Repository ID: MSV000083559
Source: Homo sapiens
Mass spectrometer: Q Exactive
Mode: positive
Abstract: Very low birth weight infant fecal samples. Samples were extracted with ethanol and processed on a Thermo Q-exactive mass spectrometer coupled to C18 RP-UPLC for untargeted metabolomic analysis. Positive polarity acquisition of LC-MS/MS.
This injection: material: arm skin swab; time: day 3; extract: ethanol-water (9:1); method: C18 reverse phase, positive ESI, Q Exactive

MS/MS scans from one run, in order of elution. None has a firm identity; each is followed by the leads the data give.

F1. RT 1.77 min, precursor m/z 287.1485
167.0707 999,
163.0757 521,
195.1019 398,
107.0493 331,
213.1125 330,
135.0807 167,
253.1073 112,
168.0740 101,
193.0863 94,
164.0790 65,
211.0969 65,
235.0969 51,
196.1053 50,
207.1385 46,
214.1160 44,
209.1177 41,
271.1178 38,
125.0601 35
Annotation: Likely formula C14H22O6 ([M+H]+, ion C14H23O6+). (p = 0.86).
Possible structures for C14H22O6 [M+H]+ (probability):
COc1cc(CCCO)cc(OC)c1OC(CO)CO, p=0.14
something else, p=0.86
Peaks:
107.0493 C7H7O+
135.0807 C9H11O+
167.0707 C9H11O3+
193.0863 C11H13O3+ (loss of C3H10O3)
195.1019 C11H15O3+ (loss of C3H8O3)
207.1385 C13H19O2+ (loss of CH4O4)
209.1177 C12H17O3+ (loss of C2H6O3)
211.0969 C11H15O4+ (loss of C3H8O2)
213.1125 C11H17O4+ (loss of C3H6O2)
235.0969 C13H15O4+ (loss of CH8O2)
253.1073 C13H17O5+ (loss of CH6O)

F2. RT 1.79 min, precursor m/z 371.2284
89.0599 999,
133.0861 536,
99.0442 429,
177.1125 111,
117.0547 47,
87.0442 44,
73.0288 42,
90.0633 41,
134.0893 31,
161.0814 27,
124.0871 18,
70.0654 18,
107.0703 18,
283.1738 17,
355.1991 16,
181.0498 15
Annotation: Likely Octaethylene glycol, OCCOCCOCCOCCOCCOCCOCCOCCO (C16H34O9, [M+H]+). Class: Organooxygen compounds. (p = 0.75).
Possible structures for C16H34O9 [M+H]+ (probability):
Octaethylene glycol, OCCOCCOCCOCCOCCOCCOCCOCCO, p=0.75
something else, p=0.25
Peaks:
73.0288 C3H5O2+
87.0442 C4H7O2+
89.0599 C4H9O2+ (piece *CCOCCO)
99.0442 C5H7O2+
117.0547 C5H9O3+
133.0861 C6H13O3+ (piece *CCOCCOCCO)
177.1125 C8H17O4+ (piece *CCOCCOCCOCCO)

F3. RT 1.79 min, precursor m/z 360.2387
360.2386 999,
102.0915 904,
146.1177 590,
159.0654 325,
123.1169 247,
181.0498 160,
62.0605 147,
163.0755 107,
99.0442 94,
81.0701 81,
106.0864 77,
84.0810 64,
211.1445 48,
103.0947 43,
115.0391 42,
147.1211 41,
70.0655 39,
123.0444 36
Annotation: Likely formula C18H33NO6 ([M+H]+, ion C18H34NO6+). This scan alone may not settle the call. (p = 0.91).
Peaks:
62.0605 C2H8NO+
70.0655 C4H8N+
81.0701 C6H9+
84.0810 C5H10N+
99.0442 C5H7O2+
102.0915 C5H12NO+
106.0864 C4H12NO2+
115.0391 C5H7O3+
123.0444 C7H7O2+
123.1169 C9H15+
146.1177 C7H16NO2+
159.0654 C7H11O4+
163.0755 C10H11O2+
181.0498 C9H9O4+
360.2386 precursor

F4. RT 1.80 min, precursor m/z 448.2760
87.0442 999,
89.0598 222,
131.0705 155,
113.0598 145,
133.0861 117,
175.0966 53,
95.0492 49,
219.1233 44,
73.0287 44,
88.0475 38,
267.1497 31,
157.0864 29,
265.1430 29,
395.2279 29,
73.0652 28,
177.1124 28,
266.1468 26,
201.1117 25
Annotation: Best ion formula, uncertain: C18H42NO11+. (p = 0.66).
Peaks:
73.0287 C3H5O2+
87.0442 C4H7O2+
89.0598 C4H9O2+
95.0492 C6H7O+
113.0598 C6H9O2+
131.0705 C6H11O3+
133.0861 C6H13O3+
175.0966 C8H15O4+
219.1233 C10H19O5+

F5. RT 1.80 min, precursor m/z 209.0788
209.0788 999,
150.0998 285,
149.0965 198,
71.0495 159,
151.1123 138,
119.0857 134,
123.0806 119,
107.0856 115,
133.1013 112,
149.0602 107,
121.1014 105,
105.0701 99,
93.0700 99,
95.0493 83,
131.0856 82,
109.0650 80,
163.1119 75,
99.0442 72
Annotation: Small ions: 107.0856 C8H11+, 93.0700 C7H9+. No formula scored well. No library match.

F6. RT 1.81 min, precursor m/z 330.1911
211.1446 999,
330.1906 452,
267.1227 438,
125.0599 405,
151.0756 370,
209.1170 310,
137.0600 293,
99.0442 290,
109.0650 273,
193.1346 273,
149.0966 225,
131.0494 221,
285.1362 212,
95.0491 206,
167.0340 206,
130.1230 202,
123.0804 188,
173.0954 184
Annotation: Composition C16H28NO6+; not identified further. (p = 1.00).
Peaks:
95.0491 C6H7O+
99.0442 C5H7O2+
109.0650 C7H9O+
123.0804 C8H11O+
125.0599 C7H9O2+
131.0494 C9H7O+
137.0600 C8H9O2+
149.0966 C10H13O+
151.0756 C9H11O2+
167.0340 C8H7O4+
173.0954 C12H13O+
209.1170 C12H17O3+
267.1227 C14H19O5+ (loss of C2H9NO)
330.1906 precursor

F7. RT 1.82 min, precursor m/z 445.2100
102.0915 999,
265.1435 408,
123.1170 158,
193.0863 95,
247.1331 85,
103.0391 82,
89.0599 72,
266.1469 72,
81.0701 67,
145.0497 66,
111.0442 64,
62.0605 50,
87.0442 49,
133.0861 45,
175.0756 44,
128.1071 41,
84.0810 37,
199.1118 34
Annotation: Composition C21H33O10+; not identified further. Some main peaks are unassigned, so the spectrum may be mixed.

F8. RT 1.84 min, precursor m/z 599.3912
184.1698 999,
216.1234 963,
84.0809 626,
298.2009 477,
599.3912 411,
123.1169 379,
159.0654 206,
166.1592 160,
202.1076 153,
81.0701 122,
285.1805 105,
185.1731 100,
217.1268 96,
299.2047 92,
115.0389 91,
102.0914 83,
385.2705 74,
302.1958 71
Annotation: Best ion formula, uncertain: C31H55N2O9+. (p = 0.67).
Peaks:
81.0701 C6H9+
84.0809 C5H10N+
102.0914 C5H12NO+
115.0389 C5H7O3+
123.1169 C9H15+
159.0654 C7H11O4+
166.1592 C11H20N+
184.1698 C11H22NO+
202.1076 C9H16NO4+
216.1234 C10H18NO4+
285.1805 C14H25N2O4+
298.2009 C16H28NO4+
302.1958 C15H28NO5+
385.2705 C20H37N2O5+
599.3912 precursor

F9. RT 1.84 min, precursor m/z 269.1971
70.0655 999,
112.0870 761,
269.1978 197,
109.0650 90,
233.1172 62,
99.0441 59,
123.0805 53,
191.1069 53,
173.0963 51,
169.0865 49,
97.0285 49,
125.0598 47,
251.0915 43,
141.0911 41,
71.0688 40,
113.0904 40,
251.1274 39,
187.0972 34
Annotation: Best ion formula, uncertain: C13H25N4O2+. (p = 0.71).
Peaks:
70.0655 C4H8N+
97.0285 C5H5O2+
99.0441 C5H7O2+
109.0650 C7H9O+
112.0870 C5H10N3+
123.0805 C8H11O+
125.0598 C7H9O2+
141.0911 C8H13O2+
269.1978 precursor

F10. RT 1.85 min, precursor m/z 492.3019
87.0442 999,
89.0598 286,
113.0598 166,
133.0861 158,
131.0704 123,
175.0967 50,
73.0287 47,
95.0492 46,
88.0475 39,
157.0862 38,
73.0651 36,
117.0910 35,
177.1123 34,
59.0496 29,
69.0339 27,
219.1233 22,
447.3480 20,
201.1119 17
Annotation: [M+NH4]+ of C20H42O12; a weak lead is OCCOCCOCCOCCOCCOOCCOCCOCCOCCOCCO or something close to it. Class: Organooxygen compounds. (p = 0.52).
Possible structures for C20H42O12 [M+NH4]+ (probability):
OCCOCCOCCOCCOCCOOCCOCCOCCOCCOCCO, p=0.20
something else, p=0.80
Peaks:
73.0287 C3H5O2+
87.0442 C4H7O2+
89.0598 C4H9O2+
95.0492 C6H7O+
113.0598 C6H9O2+
131.0704 C6H11O3+
133.0861 C6H13O3+
175.0967 C8H15O4+

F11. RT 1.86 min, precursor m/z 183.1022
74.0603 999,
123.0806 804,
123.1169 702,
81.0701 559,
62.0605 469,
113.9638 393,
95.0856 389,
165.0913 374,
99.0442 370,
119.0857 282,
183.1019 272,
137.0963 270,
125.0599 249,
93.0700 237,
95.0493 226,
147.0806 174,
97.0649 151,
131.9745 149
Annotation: Likely formula C10H14O3 ([M+H]+, ion C10H15O3+). (p = 0.86).
Peaks:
81.0701 C6H9+
93.0700 C7H9+ (loss of C3H6O3)
95.0493 C6H7O+ (loss of C4H8O2)
95.0856 C7H11+ (loss of C3H4O3)
97.0649 C6H9O+ (loss of C4H6O2)
99.0442 C5H7O2+ (loss of C5H8O)
119.0857 C9H11+ (loss of CH2O2 + H2O)
123.0806 C8H11O+ (loss of C2H4O2)
125.0599 C7H9O2+ (loss of C3H6O)
137.0963 C9H13O+ (loss of CH2O2)
147.0806 C10H11O+ (loss of 2 H2O)
165.0913 C10H13O2+ (loss of H2O)
183.1019 precursor

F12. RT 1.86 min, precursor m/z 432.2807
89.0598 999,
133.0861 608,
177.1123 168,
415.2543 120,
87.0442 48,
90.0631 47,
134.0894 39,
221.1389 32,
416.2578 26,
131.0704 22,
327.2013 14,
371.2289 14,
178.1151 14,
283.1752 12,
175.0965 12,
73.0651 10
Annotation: Likely Nonaethylene glycol, OCCOCCOCCOCCOCCOCCOCCOCCOCCO (C18H38O10, [M+NH4]+). Class: Organooxygen compounds. (p = 0.88).
Possible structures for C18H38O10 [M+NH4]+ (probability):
Nonaethylene glycol, OCCOCCOCCOCCOCCOCCOCCOCCOCCO, p=0.88
something else, p=0.12
Peaks:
87.0442 C4H7O2+
89.0598 C4H9O2+ (piece *CCOCCO)
133.0861 C6H13O3+ (piece *CCOCCOCCO)
177.1123 C8H17O4+ (piece *CCOCCOCCOCCO)
415.2543 C18H39O10+ (loss of NH3)

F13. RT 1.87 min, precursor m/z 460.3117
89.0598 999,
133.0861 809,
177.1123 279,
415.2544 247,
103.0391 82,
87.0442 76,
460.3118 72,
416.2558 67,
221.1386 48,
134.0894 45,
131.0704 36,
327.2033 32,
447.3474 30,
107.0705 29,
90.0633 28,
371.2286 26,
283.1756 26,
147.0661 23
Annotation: Tentatively PEG-10EO, CCOCCOCCOCCOCCOCCOCCOCCOCCOCCO (C20H42O10, [M+NH4]+). Class: Organooxygen compounds. (p = 0.55).
Possible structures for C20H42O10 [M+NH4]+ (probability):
PEG-10EO, CCOCCOCCOCCOCCOCCOCCOCCOCCOCCO, p=0.55
something else, p=0.45
Peaks:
87.0442 C4H7O2+
89.0598 C4H9O2+
103.0391 C4H7O3+
133.0861 C6H13O3+
177.1123 C8H17O4+
221.1386 C10H21O5+
415.2544 C18H39O10+ (loss of C2H7N)
460.3118 precursor

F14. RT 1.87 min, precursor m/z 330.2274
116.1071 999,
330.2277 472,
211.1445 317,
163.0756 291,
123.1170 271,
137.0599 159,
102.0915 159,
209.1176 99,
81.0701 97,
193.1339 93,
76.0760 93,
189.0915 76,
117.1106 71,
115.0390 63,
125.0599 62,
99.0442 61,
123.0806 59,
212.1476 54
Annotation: Best ion formula, uncertain: C17H32NO5+. This scan alone may not settle the call. (p = 0.78).
Peaks:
76.0760 C3H10NO+
81.0701 C6H9+
99.0442 C5H7O2+
102.0915 C5H12NO+
115.0390 C5H7O3+
116.1071 C6H14NO+
123.0806 C8H11O+
123.1170 C9H15+
125.0599 C7H9O2+
137.0599 C8H9O2+
163.0756 C10H11O2+
330.2277 precursor

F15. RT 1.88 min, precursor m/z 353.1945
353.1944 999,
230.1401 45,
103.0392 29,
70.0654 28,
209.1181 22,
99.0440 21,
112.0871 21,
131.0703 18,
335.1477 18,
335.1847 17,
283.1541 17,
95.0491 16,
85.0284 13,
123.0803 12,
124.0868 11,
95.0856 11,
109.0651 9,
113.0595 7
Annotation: Losses from the precursor: H2O to 335.1847. Small ions: 103.0392 C4H7O3+, 95.0856 C7H11+, 85.0284 C4H5O2+, 70.0654 C4H8N+. No formula scored well. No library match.

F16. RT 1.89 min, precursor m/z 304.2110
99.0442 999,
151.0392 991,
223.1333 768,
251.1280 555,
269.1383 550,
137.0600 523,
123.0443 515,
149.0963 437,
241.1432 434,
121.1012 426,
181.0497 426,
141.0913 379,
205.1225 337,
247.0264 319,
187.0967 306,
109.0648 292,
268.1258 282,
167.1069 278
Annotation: Small ions: 121.1012 C9H13+. No formula scored well. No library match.

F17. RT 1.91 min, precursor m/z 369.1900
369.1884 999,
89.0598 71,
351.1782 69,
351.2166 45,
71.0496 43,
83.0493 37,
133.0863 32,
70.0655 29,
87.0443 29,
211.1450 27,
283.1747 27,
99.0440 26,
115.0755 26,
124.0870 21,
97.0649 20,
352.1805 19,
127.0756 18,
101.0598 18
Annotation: Losses from the precursor: H2O to 351.1782. Small ions: 89.0598 C4H9O2+, 87.0443 C4H7O2+, 70.0655 C4H8N+. No formula scored well. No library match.

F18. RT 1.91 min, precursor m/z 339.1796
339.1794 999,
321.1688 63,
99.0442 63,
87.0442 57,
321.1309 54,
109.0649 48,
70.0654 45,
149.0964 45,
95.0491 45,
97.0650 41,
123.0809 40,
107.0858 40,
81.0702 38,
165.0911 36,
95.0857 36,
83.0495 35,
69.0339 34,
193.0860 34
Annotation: Losses from the precursor: H2O to 321.1688. Small ions: 107.0858 C8H11+, 95.0857 C7H11+, 87.0442 C4H7O2+, 81.0702 C6H9+, 70.0654 C4H8N+. No formula scored well. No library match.

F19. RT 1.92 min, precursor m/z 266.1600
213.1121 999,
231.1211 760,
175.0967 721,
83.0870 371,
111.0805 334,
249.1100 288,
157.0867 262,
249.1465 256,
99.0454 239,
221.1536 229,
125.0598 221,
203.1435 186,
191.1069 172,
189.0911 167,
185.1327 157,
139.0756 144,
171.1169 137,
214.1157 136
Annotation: Composition C11H24NO6+; not identified further. This scan alone may not settle the call.

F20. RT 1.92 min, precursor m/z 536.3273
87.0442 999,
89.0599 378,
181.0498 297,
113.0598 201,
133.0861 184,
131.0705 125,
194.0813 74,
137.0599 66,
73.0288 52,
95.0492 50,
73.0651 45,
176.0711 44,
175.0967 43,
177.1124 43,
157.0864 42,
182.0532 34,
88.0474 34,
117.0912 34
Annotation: Likely formula C22H46O13 ([M+NH4]+, ion C22H50NO13+). (p = 0.81).
Peaks:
73.0288 C3H5O2+
73.0651 C4H9O+
87.0442 C4H7O2+
89.0599 C4H9O2+
95.0492 C6H7O+
113.0598 C6H9O2+
131.0705 C6H11O3+
133.0861 C6H13O3+
137.0599 C8H9O2+
157.0864 C8H13O3+
175.0967 C8H15O4+
176.0711 C10H10NO2+
177.1124 C8H17O4+
181.0498 C9H9O4+
194.0813 C10H12NO3+

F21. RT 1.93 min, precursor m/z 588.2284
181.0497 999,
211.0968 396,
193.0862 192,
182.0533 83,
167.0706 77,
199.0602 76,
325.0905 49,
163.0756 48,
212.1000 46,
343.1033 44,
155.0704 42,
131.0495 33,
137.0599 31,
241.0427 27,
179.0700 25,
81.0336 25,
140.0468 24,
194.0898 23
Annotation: Likely formula C26H34O14 ([M+NH4]+, ion C26H38NO14+). (p = 0.73).
Peaks:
155.0704 C8H11O3+
163.0756 C10H11O2+
167.0706 C9H11O3+
181.0497 C9H9O4+
193.0862 C11H13O3+
199.0602 C9H11O5+
211.0968 C11H15O4+
325.0905 C15H17O8+
343.1033 C15H19O9+

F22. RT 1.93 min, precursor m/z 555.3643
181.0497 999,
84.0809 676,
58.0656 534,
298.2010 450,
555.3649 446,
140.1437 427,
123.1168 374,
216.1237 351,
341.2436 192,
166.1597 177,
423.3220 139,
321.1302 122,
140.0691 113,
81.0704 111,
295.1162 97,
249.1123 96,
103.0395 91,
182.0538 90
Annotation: Likely formula C29H50N2O8 ([M+H]+, ion C29H51N2O8+). (p = 0.84).
Peaks:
58.0656 C3H8N+
81.0704 C6H9+
84.0809 C5H10N+
103.0395 C4H7O3+
123.1168 C9H15+
140.1437 C9H18N+
166.1597 C11H20N+
181.0497 C9H9O4+
216.1237 C10H18NO4+
249.1123 C14H17O4+
295.1162 C15H19O6+
298.2010 C16H28NO4+
321.1302 C12H21N2O8+
341.2436 C18H33N2O4+
423.3220 C24H43N2O4+
555.3649 precursor

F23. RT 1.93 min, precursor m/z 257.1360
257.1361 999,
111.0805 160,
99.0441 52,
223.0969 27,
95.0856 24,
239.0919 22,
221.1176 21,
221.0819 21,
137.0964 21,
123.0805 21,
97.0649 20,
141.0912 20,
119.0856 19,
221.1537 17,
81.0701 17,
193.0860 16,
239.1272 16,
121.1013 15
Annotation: Tentatively the lipid MG 8:0;O (C11H22O5, [M+Na]+). This ion alone may not settle the call. (p = 0.71).
Peaks:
81.0701 C6H9+
95.0856 C7H11+
97.0649 C6H9O+
99.0441 C5H7O2+
111.0805 C7H11O+
119.0856 C9H11+
121.1013 C9H13+
123.0805 C8H11O+
137.0964 C9H13O+
141.0912 C8H13O2+
239.1272 C11H20NaO4+ (loss of H2O)
257.1361 precursor

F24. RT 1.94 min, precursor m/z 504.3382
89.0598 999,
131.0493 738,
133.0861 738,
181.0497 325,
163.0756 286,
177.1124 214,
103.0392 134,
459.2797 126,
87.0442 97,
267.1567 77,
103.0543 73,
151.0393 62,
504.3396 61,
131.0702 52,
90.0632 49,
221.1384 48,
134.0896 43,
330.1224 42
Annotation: Likely formula C22H46O11 ([M+NH4]+, ion C22H50NO11+). Class: Organooxygen compounds. (p = 0.82).
Possible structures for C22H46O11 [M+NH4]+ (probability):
CCOCCOCCOCCOCCOCCOCCOCCOCCOCCOCCO, p=0.09
OCCOCCOCCOCCOCCCCOCCOCCOCCOCCOCCO, p=0.06
something else, p=0.85
Peaks:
87.0442 C4H7O2+
89.0598 C4H9O2+
103.0392 C4H7O3+
103.0543 C8H7+
131.0493 C9H7O+
131.0702 C6H11O3+
133.0861 C6H13O3+
151.0393 C8H7O3+
163.0756 C10H11O2+
177.1124 C8H17O4+
181.0497 C9H9O4+
221.1384 C10H21O5+
459.2797 C20H43O11+ (loss of C2H7N)
504.3396 precursor

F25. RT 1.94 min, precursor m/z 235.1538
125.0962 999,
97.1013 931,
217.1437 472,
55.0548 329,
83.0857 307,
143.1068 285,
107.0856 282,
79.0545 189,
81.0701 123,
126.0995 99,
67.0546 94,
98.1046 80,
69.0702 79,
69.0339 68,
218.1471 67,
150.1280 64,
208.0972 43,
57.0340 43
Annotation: Tentatively the lipid MG 8:0;O (C11H22O5, [M+H]+). (p = 0.76).
Peaks:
55.0548 C4H7+
57.0340 C3H5O+
67.0546 C5H7+
69.0339 C4H5O+
69.0702 C5H9+
79.0545 C6H7+
81.0701 C6H9+
83.0857 C6H11+
97.1013 C7H13+
107.0856 C8H11+
125.0962 C8H13O+
143.1068 C8H15O2+ (loss of C3H8O3)
217.1437 C11H21O4+ (loss of H2O)
